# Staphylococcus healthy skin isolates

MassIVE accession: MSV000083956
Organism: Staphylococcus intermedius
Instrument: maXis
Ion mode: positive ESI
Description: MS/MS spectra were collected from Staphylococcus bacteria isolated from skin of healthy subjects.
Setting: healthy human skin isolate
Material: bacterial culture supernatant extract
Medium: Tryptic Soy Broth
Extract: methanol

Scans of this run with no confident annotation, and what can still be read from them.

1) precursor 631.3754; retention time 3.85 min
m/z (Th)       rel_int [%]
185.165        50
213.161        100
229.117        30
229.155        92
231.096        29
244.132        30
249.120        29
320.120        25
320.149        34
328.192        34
Formula: undetermined. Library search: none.

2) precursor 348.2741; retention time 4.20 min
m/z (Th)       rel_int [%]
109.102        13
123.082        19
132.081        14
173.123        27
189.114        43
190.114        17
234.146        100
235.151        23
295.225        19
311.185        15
By mass alone: 109.102 C8H13+. Ranked ion formulas (unconfirmed): C18H38NO5+ 0.28. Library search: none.

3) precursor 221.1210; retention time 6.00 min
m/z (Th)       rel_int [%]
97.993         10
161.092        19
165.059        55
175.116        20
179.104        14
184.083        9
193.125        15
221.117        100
Precursor loses CO to 193.125, CH2O2 to 175.116, C4H8 to 165.059. Formula: undetermined. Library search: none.

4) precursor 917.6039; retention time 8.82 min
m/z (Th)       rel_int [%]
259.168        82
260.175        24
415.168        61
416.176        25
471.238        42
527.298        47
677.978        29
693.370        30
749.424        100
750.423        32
Tentatively CC(C)(C)c1cc(CCC(=O)OCC(CO)(COC(=O)CCc2cc(C(C)(C)C)c(O)c(C(C)(C)C)c2)COC(=O)CCc2cc(C(C)(C)C)c(O)c(C(C)(C)C)c2)cc(C(C)(C)C)c1O (C56H84O10, [M+H]+). This scan alone may not settle the call.
Candidates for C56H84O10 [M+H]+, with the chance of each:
- 64% CC(C)(C)c1cc(CCC(=O)OCC(CO)(COC(=O)CCc2cc(C(C)(C)C)c(O)c(C(C)(C)C)c2)COC(=O)CCc2cc(C(C)(C)C)c(O)c(C(C)(C)C)c2)cc(C(C)(C)C)c1O
- 36% not listed
Assigned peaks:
- 259.168 C17H23O2+
- 415.168 C30H23O2+
- 471.238 C27H35O7+
- 527.298 C31H43O7+
- 693.370 C40H53O10+
- 749.424 C44H61O10+
